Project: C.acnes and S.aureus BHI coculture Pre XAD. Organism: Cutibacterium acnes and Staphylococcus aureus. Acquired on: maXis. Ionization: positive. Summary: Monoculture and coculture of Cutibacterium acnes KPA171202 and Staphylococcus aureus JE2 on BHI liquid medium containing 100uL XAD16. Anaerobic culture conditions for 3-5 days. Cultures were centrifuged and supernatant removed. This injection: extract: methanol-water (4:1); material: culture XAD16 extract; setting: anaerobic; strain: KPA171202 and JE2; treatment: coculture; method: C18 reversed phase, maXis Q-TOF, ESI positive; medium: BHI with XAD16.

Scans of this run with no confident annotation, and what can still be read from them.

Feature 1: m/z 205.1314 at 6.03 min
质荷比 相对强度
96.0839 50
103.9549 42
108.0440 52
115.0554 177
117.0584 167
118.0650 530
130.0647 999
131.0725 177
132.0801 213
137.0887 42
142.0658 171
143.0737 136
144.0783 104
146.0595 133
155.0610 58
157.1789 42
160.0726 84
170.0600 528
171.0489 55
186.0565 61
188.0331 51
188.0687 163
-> Formula: undetermined. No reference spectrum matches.

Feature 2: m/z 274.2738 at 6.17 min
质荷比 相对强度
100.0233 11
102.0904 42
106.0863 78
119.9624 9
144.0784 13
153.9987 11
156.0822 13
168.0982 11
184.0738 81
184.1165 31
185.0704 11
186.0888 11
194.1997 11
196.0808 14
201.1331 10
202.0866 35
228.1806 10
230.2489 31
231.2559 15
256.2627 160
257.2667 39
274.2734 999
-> Precursor loses H2O to 256.2627. Fragments with one fitting formula: 106.0863 C4H12NO2+. Formula: undetermined. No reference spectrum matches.

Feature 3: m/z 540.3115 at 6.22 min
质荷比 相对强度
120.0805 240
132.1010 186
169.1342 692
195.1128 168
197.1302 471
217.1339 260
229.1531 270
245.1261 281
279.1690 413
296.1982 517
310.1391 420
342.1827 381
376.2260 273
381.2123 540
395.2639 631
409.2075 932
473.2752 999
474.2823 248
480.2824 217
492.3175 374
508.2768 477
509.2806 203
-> Fragments with one fitting formula: 169.1342 C9H17N2O+, 120.0805 C8H10N+. Formula: undetermined. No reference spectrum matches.

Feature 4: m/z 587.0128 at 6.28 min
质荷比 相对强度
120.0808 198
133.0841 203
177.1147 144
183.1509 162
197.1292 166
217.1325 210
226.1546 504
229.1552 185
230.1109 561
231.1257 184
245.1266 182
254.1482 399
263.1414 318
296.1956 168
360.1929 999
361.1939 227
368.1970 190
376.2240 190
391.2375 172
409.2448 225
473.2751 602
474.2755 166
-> Fragments with one fitting formula: 120.0808 C8H10N+. Formula: undetermined. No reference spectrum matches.

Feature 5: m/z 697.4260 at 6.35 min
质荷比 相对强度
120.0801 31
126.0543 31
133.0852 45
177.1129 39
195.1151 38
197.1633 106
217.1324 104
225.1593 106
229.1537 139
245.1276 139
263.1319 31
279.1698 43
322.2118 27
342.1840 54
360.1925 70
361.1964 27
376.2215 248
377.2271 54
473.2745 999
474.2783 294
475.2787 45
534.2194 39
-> C37H57N6O7+; most likely C37H56N6O7 as [M+H]+. No structure assigned.

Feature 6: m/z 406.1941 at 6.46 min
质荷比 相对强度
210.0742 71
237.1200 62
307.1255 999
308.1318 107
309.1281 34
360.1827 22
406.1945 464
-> C18H29N3NaO6+; most likely C18H29N3O6 as [M+Na]+. No structure assigned.

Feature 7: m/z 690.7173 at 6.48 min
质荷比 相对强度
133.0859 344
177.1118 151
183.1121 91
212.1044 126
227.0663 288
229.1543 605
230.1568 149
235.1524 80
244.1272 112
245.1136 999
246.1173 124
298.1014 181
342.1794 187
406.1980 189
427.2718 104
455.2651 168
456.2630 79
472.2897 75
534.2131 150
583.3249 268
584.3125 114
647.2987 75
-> Fragments with one fitting formula: 133.0859 C6H13O3+. Formula: undetermined. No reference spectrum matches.

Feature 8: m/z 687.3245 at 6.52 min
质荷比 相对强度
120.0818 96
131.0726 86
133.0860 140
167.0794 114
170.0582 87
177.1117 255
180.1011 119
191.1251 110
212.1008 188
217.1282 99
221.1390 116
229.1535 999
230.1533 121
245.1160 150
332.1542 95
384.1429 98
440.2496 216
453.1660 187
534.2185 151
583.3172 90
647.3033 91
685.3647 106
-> Fragments with one fitting formula: 133.0860 C6H13O3+. Formula: undetermined. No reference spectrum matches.

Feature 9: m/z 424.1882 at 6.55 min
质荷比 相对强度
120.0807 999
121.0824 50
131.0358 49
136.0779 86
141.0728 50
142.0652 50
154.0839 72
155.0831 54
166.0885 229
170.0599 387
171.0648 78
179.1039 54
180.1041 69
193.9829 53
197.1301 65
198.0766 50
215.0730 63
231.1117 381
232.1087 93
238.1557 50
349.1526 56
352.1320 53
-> C23H26N3O5+; most likely C23H25N3O5 as [M+H]+. No structure assigned. A better scan would help confirm this. Confidence 0.72.
Assigned peaks: m/z 120.0807 C8H10N+; m/z 142.0652 C10H8N+; m/z 170.0599 C11H8NO+; m/z 198.0766 C9H12NO4+; m/z 232.1087 C12H14N3O2+; m/z 238.1557 C12H20N3O2+

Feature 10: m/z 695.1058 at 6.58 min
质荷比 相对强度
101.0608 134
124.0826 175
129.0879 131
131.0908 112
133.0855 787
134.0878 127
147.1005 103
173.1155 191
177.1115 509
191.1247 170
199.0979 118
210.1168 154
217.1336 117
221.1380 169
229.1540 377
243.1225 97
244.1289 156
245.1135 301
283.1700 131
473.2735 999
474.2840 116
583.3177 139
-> Formula: undetermined. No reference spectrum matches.

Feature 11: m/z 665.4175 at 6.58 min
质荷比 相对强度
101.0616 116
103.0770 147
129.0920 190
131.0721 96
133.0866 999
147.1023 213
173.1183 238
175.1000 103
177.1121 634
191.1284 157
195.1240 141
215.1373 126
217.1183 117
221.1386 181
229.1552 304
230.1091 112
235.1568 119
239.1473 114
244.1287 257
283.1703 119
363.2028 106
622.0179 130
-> Fragments with one fitting formula: 133.0866 C6H13O3+. Formula: undetermined. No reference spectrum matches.

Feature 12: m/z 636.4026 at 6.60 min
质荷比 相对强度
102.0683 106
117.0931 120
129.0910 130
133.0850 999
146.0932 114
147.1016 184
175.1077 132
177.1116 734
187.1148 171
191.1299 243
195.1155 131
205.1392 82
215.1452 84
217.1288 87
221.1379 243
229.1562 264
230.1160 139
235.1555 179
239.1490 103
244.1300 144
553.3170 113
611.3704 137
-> Fragments with one fitting formula: 147.1016 C7H15O3+, 129.0910 C7H13O2+. Formula: undetermined. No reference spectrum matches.

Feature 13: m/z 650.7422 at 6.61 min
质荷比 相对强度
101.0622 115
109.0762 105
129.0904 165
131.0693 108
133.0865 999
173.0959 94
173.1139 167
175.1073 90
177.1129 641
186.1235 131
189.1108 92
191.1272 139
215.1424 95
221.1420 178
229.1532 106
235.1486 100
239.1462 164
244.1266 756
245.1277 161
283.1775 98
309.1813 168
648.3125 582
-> Fragments with one fitting formula: 133.0865 C6H13O3+, 109.0762 C6H9N2+. Formula: undetermined. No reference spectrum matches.

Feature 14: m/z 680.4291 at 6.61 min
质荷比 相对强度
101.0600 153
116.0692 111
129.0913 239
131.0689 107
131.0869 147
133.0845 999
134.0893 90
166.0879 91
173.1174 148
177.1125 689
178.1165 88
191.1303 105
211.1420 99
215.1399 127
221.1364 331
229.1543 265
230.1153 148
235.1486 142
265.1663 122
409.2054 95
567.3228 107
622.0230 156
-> Fragments with one fitting formula: 173.1174 C9H17O3+, 129.0913 C7H13O2+, 101.0600 C5H9O2+. Formula: undetermined. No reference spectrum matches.

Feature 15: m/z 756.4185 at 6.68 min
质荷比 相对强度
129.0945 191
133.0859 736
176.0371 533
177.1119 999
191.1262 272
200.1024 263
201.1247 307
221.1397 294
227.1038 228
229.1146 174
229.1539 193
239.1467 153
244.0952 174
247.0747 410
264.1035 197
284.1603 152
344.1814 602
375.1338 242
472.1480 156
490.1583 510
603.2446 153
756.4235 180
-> Fragments with one fitting formula: 133.0859 C6H13O3+. Formula: undetermined. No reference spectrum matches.
